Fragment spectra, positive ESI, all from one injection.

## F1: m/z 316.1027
strong (>30%): 74.024 [C2H4NO2+] 151.984 [C3H6NO2S2+] 195.084 [C11H15OS+] 227.056 [C11H15OS2+] 228.121 256.116 288.142 298.127
medium (5-30%): 57.071 [C4H9+] 122.027 [C3H8NO2S+] 139.021 [C7H7OS+] 163.073 170.994 [C7H7OS2+] 270.132
Assignment: Likely formula C14H21NO3S2 ([M+H]+, ion C14H22NO3S2+). This scan alone may not settle the call. Observed at 2.5 min.

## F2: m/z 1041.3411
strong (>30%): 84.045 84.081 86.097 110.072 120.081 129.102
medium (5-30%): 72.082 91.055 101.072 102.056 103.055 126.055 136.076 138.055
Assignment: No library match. No confident formula. Low-mass fragments fit 138.055 C7H8NO2+, 120.081 C8H10N+, 110.072 C5H8N3+, 103.055 C8H7+, 102.056 C4H8NO2+, 101.072 C4H9N2O+, 91.055 C7H7+, 86.097 C5H12N+, 84.081 C5H10N+, 84.045 C4H6NO+, 72.082 C4H10N+. Possible markers: 120.081 (phenylalanine immonium), 110.072 (histidine immonium), 91.055 (benzyl or tropylium). Observed at 6.0 min.

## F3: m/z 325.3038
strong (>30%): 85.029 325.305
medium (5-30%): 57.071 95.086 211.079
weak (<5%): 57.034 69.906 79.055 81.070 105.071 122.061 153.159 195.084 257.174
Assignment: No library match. No confident formula. Low-mass fragments fit 95.086 C7H11+, 85.029 C4H5O2+, 57.071 C4H9+. Observed at 2.7 min.

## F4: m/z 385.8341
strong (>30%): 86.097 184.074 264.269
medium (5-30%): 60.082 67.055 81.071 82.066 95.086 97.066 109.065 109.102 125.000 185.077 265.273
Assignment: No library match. No confident formula. Low-mass fragments fit 109.102 C8H13+, 109.065 C7H9O+, 97.066 C6H9O+, 95.086 C7H11+, 86.097 C5H12N+, 82.066 C5H8N+, 81.071 C6H9+, 67.055 C5H7+, 60.082 C3H10N+. Observed at 5.7 min.

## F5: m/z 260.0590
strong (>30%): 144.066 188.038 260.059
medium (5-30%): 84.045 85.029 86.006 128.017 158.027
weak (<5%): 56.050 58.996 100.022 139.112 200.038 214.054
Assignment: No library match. Formula candidates: C10H14NO5S+ 0.72. If right, neutral C10H13NO5S, [M+H]+. Assuming C10H14NO5S+: fragment formulas: 214.054 C9H12NO3S+, 200.038 C8H10NO3S+, 188.038 C7H10NO3S+, 158.027 C6H8NO2S+, 144.066 C6H10NO3+, 128.017 C5H6NOS+, 86.006 C3H4NS+, 85.029 C4H5O2+, 84.045 C4H6NO+, 56.050 C3H6N+. Mass differences fit C5H8O4 to 128.017. Observed at 2.3 min.

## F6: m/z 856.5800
strong (>30%): 86.097 [C5H12N+] 104.107 [C5H14NO+] 146.982 [C2H5NaO4P+] 184.074 673.515 797.506 856.589 [C48H84NNaO8P+ precursor]
medium (5-30%): 67.055 [C5H7+] 71.074 79.055 [C6H7+] 81.070 [C6H9+] 91.055 [C7H7+] 93.070 [C7H9+] 305.982
Assignment: Likely formula C48H84NO8P ([M+Na]+, ion C48H84NNaO8P+). Observed at 4.7 min.

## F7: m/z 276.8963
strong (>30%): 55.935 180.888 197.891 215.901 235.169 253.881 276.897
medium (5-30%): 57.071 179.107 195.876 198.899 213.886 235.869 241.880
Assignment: Reads as inorganic or metal-containing ion. Observed at 7.5 min.

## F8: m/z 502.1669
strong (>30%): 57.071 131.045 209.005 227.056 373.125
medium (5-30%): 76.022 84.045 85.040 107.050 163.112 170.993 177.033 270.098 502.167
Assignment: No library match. Formula candidates: C20H28N3O12+ 0.24; C21H24N7O8+ 0.08. Mass differences fit C5H7NO3 to 373.125. Low-mass fragments fit 107.050 C7H7O+, 85.040 C3H5N2O+, 84.045 C4H6NO+, 57.071 C4H9+. Possible markers: 84.045 (glutamate or glutamine fragment). Observed at 2.5 min.

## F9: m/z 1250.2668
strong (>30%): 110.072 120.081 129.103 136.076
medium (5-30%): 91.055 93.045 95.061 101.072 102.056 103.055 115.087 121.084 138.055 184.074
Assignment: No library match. No confident formula. Low-mass fragments fit 120.081 C8H10N+, 115.087 C5H11N2O+, 110.072 C5H8N3+, 103.055 C8H7+, 102.056 C4H8NO2+, 101.072 C4H9N2O+, 95.061 C5H7N2+, 93.045 C5H5N2+, 91.055 C7H7+. Possible markers: 120.081 (phenylalanine immonium), 110.072 (histidine immonium), 91.055 (benzyl or tropylium). Observed at 2.7 min.

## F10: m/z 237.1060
strong (>30%): 237.106 [C12H17N2OS+ precursor]
medium (5-30%): 90.038 [C3H8NS+] 134.072 163.087 [C9H11N2O+]
weak (<5%): 58.066 [C3H8N+] 69.070 [C5H9+] 72.081 [C4H10N+] 84.081 [C5H10N+] 86.097 [C5H12N+] 137.084 [C8H11NO+•] 158.048 180.048 [C9H10NOS+] 185.059 202.085
Assignment: Likely formula C12H16N2OS ([M+H]+, ion C12H17N2OS+). Observed at 2.2 min.
Possible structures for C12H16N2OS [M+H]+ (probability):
  7% 4-(5,6-dihydro-4H-1,3-thiazin-2-ylamino)-3,5-dimethylphenol, Cc1cc(O)cc(C)c1NC1=NCCCS1
  4% 3-(5,6-dihydro-4H-1,3-thiazin-2-ylamino)-2,4-dimethylphenol, Cc1ccc(O)c(C)c1NC1=NCCCS1
  89% none of these

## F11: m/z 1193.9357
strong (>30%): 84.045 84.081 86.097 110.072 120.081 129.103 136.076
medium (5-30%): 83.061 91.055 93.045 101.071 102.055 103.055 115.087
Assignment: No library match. No confident formula. Low-mass fragments fit 120.081 C8H10N+, 115.087 C5H11N2O+, 110.072 C5H8N3+, 103.055 C8H7+, 102.055 C4H8NO2+, 101.071 C4H9N2O+, 93.045 C5H5N2+, 91.055 C7H7+, 86.097 C5H12N+, 84.081 C5H10N+, 84.045 C4H6NO+, 83.061 C4H7N2+. Possible markers: 120.081 (phenylalanine immonium), 110.072 (histidine immonium), 91.055 (benzyl or tropylium). Observed at 6.0 min.

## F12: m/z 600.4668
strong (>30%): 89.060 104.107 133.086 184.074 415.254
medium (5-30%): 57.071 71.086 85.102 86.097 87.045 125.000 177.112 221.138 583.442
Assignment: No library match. No confident formula. Low-mass fragments fit 104.107 C5H14NO+, 89.060 C4H9O2+, 87.045 C4H7O2+, 86.097 C5H12N+, 85.102 C6H13+, 71.086 C5H11+, 57.071 C4H9+. Possible markers: 104.107 (choline), 89.060 (polyethylene glycol unit). Observed at 3.1 min.

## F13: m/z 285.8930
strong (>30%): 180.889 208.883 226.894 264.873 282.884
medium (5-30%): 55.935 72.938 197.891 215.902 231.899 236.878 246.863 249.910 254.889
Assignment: Reads as inorganic or metal-containing ion. Observed at 6.2 min.

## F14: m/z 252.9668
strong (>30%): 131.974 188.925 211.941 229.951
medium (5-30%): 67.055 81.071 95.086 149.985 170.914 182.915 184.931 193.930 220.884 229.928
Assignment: Reads as inorganic or metal-containing ion. Observed at 6.8 min.

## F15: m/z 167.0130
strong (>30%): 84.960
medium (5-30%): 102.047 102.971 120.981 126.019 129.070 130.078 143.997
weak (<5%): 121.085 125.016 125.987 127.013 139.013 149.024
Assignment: Reads as inorganic or metal-containing ion. Observed at 2.2 min.

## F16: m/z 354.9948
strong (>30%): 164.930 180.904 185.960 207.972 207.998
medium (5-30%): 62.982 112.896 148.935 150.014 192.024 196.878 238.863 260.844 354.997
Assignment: Reads as inorganic or metal-containing ion. Observed at 0.3 min.

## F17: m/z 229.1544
strong (>30%): 70.066 [C4H8N+] 86.097 [C5H12N+] 116.071 [C5H10NO2+]
medium (5-30%): 67.055 [C5H7+] 69.071 [C5H9+] 72.082 [C4H10N+] 81.071 [C6H9+] 95.086 [C7H11+] 172.007 183.022 187.916 190.935 200.919 229.158 [C11H21N2O3+ precursor]
Assignment: Likely formula C11H20N2O3 ([M+H]+, ion C11H21N2O3+). Observed at 2.0 min.
Possible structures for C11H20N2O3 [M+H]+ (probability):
  21% Leucylproline, CC(C)CC(N)C(=O)N1CCCC1C(=O)O
  14% H-Ile-Pro-OH, CCC(C)C(N)C(=O)N1CCCC1C(=O)O
  65% none of these

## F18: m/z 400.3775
strong (>30%): 311.294 [C20H39O2+] 400.381 [C24H50NO3+ precursor]
medium (5-30%): 57.069 [C4H9+] 57.072 71.085 85.027 85.033
weak (<5%): 69.069 71.089 81.069 85.100 95.084 184.074 271.155
Assignment: Composition C24H50NO3+; not identified further. This scan alone may not settle the call. Observed at 3.1 min.

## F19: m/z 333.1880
strong (>30%): 165.089 195.099 [C6H15N2O5+]
medium (5-30%): 163.073 225.110 241.141 [C9H17N6O2+] 271.151 273.125
weak (<5%): 69.046 71.050 98.072 137.046 177.089 238.086 289.162
Assignment: Likely formula C12H24N6O5 ([M+H]+, ion C12H25N6O5+). Observed at 2.4 min.
Possible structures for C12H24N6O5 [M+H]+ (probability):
  18% COCN(COC)c1nc(NCO)nc(N(COC)COC)n1
  16% COCNc1nc(N(CO)COC)nc(N(COC)COC)n1
  6% COCN(C)c1nc(N(CO)COC)nc(N(CO)COC)n1
  60% none of these

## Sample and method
Organism or sample type: Mus musculus
Mass spectrometer: Q Exactive Plus
Method: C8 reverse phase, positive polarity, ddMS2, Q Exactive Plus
Latitude and longitude as deposited: 35.19 N, 97.44 W
Extract: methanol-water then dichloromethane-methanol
Health: influenza
Treatment: influenza A virus infection
Material: lung tissue
Title: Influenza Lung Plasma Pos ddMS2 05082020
